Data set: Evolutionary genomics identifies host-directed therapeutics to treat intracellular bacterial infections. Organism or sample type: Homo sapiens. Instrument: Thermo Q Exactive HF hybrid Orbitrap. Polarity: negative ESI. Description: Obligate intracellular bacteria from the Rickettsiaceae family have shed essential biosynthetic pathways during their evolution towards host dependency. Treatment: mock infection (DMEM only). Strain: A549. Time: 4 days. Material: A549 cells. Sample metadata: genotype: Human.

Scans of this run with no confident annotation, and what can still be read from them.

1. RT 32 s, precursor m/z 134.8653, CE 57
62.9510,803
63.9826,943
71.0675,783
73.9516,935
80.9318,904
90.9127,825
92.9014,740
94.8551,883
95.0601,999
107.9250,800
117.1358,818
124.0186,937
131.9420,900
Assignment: Likely inorganic or metal-containing ion.

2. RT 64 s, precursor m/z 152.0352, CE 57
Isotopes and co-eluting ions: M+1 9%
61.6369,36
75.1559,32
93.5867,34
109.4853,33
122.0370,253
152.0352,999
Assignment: Ion formula C7H6NO3-; adduct and structure open. A better scan would help confirm this.

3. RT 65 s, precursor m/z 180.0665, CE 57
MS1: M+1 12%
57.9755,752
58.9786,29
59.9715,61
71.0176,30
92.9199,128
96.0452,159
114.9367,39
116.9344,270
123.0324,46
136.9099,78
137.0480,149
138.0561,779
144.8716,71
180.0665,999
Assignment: Likely formula C9H11NO3 ([M-H]-, ion C9H10NO3-).

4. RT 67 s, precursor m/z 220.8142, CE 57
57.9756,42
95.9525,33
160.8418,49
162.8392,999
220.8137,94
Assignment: Likely inorganic or metal-containing ion.

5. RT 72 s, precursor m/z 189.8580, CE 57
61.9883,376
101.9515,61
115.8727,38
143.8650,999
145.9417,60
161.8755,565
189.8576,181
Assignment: Likely inorganic or metal-containing ion. A better scan would help confirm this.

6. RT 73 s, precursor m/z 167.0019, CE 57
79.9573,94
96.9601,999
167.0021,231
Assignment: Likely formula C4H8O5S ([M-H]-, ion C4H7O5S-).
Chance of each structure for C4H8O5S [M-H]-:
  1-(oxiran-2-yl)ethyl hydrogen sulfate, CC(OS(=O)(=O)O)C1CO1, p=5%
  2-methoxyprop-2-enyl hydrogen sulfate, C=C(COS(=O)(=O)O)OC, p=4%
  sulfo 2-methylpropanoate, CC(C)C(=O)OS(=O)(=O)O, p=4%
  not listed, p=87%
Peak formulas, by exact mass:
  167.0021 C4H7O5S- (precursor)
  96.9601 HO4S-

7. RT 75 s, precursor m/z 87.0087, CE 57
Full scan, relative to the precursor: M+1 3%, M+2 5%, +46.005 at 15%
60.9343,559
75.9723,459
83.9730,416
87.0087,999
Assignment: Ion formula C3H3O3-; adduct and structure open. Some main peaks are unassigned, so the spectrum may be mixed.

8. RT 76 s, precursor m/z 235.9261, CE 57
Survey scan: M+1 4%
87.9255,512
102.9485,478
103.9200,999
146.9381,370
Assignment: Likely inorganic or metal-containing ion.

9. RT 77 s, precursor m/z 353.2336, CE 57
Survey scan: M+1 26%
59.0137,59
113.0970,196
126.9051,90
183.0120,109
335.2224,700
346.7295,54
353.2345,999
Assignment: Likely formula C20H34O5 ([M-H]-, ion C20H33O5-).
Chance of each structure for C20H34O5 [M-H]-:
  13,14-dihydro-15-keto Prostaglandin E1, CCCCCC(=O)CCC1C(O)CC(=O)C1CCCCCCC(=O)O, p=30%
  Prostaglandin H1, CCCCCC(O)C=CC1C2CC(OO2)C1CCCCCCC(=O)O, p=6%
  CCCCCC1(O)CCC2C(CC(=O)C2CCCCCCC(=O)O)O1, p=5%
  CCCCCC(O)C=CC1CCC(=O)C1CCCCCC(O)C(=O)O, p=3%
  not listed, p=56%
Peak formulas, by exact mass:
  353.2345 C20H33O5- (precursor)
  335.2224 C20H31O4-
  113.0970 C7H13O-
  59.0137 C2H3O2-

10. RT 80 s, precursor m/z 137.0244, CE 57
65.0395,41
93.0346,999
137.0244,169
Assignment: Tentatively Salicylic acid, O=C(O)c1ccccc1O (C7H6O3, [M-H]-).
Chance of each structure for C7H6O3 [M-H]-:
  Salicylic acid, O=C(O)c1ccccc1O, p=54%
  4-Hydroxybenzoic acid, O=C(O)c1ccc(O)cc1, p=13%
  5-oxocyclohexa-1,3-diene-1-carboxylic acid, O=C1C=CC=C(C(=O)O)C1, p=4%
  not listed, p=29%
Peak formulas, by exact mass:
  137.0244 C7H5O3- (precursor)
  93.0346 C6H5O-
  65.0395 C5H5-

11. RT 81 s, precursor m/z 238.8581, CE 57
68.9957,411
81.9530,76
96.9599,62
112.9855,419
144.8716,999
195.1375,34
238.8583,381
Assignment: Likely inorganic or metal-containing ion.

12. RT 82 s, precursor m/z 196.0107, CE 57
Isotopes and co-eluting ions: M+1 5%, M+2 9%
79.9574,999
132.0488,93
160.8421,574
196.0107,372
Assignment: Likely formula C5H11NO3S2 ([M-H]-, ion C5H10NO3S2-).
Peak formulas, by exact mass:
  196.0107 C5H10NO3S2- (precursor)
  132.0488 C5H10NOS-

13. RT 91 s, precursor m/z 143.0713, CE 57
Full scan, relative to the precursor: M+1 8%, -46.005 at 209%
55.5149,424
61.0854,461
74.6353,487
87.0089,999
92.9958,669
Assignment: Ion formula C7H11O3-; adduct and structure open. Some main peaks are unassigned, so the spectrum may be mixed.

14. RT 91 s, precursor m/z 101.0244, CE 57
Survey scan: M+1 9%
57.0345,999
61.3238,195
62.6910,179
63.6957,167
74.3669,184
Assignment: Likely formula C4H6O3 ([M-H]-, ion C4H5O3-). A better scan would help confirm this.
Chance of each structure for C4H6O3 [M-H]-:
  Acetoacetic acid, CC(=O)CC(=O)O, p=25%
  Succinic acid semialdehyde, O=CCCC(=O)O, p=7%
  buta-1,3-diene-1,1,4-triol, OC=CC=C(O)O, p=5%
  not listed, p=63%
Peak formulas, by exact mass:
  57.0345 C3H5O-

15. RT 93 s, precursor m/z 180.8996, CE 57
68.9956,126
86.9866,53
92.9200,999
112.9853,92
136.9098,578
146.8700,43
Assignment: Likely inorganic or metal-containing ion. A better scan would help confirm this.

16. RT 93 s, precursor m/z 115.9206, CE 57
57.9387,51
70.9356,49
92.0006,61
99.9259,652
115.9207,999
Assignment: Likely inorganic or metal-containing ion.

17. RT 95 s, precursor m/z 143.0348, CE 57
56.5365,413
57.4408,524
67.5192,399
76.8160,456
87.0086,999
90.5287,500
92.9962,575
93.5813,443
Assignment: Ion formula C6H7O4-; adduct and structure open. A better scan would help confirm this. Some main peaks are unassigned, so the spectrum may be mixed. The spectrum may be mixed.

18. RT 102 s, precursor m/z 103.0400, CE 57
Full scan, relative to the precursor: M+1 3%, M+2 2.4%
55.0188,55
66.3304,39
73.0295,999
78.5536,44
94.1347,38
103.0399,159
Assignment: Ion formula C4H7O3-; adduct and structure open.
Peak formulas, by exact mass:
  103.0399 C4H7O3- (precursor)
  73.0295 C3H5O2-
  55.0188 C3H3O-

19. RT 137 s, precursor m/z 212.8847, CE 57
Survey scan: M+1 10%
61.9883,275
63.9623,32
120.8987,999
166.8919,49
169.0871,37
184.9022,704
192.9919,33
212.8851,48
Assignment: Likely inorganic or metal-containing ion.

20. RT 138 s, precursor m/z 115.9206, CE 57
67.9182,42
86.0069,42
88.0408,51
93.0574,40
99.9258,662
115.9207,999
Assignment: Likely inorganic or metal-containing ion.

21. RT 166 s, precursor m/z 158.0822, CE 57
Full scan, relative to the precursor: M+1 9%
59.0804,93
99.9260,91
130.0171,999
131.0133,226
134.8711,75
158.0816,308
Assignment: Best ion formula, uncertain: C7H12NO3-. Some main peaks are unassigned, so the spectrum may be mixed.

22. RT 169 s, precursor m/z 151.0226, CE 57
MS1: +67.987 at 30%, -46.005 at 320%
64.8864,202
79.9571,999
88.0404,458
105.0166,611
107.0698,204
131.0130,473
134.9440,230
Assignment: Neutral losses: CH2O2 to 105.0166.

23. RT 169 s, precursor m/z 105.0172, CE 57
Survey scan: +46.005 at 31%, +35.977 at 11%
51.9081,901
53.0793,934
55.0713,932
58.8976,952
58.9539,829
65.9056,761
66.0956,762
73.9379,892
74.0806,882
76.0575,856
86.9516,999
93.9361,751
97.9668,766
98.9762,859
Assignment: Likely inorganic or metal-containing ion.

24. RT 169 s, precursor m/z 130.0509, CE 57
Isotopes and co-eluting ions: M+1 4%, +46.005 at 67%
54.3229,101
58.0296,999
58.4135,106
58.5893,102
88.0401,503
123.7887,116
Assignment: Tentatively N-Acetyl-beta-alanine, CC(=O)NCCC(=O)O (C5H9NO3, [M-H]-). Class: Carboxylic acids and derivatives.
Chance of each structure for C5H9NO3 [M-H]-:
  N-Acetyl-beta-alanine, CC(=O)NCCC(=O)O, p=67%
  N-acetylalanine, CC(=O)NC(C)C(=O)O, p=3%
  not listed, p=30%
Peak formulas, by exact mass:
  88.0401 C3H6NO2-
  58.0296 C2H4NO-

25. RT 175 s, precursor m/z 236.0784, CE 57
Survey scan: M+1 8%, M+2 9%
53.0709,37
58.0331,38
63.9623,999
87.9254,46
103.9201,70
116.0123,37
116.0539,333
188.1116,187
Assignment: Best ion formula, uncertain: C9H18NO2S2-.
Chance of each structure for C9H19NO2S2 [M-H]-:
  CCCCN(CCCC)C(=S)S(=O)O (in silico), p=14%
  not listed, p=86%
Peak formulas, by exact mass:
  188.1116 C9H18NOS-
  116.0539 C5H10NS-

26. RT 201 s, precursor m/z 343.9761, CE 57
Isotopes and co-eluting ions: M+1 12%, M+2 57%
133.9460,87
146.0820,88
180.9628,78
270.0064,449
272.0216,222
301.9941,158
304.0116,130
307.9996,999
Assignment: Neutral losses: HCl to 307.9996.

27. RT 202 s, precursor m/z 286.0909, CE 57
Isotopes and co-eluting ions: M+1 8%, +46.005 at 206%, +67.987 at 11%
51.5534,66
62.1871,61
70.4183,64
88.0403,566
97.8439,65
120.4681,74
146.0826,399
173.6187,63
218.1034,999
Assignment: [M-H+HCOONa]- of C9H17NO5, probably pantothenic acid, CC(C)(CO)C(O)C(=O)NCCC(=O)O. Another ion of the same compound would help confirm this.
Peak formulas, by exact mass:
  218.1034 C9H16NO5-
  146.0826 C6H12NO3- (*NC(=O)C(O)C(C)(C)CO)
  88.0403 C3H6NO2-

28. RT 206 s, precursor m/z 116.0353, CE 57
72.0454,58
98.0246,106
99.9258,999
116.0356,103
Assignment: Likely formula C4H7NO3 ([M-H]-, ion C4H6NO3-). The spectrum may be mixed.

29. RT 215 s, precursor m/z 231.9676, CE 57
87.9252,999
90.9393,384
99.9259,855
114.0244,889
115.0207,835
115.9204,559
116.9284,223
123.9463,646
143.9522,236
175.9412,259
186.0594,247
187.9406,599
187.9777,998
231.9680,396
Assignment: Likely inorganic or metal-containing ion. The spectrum may be mixed.
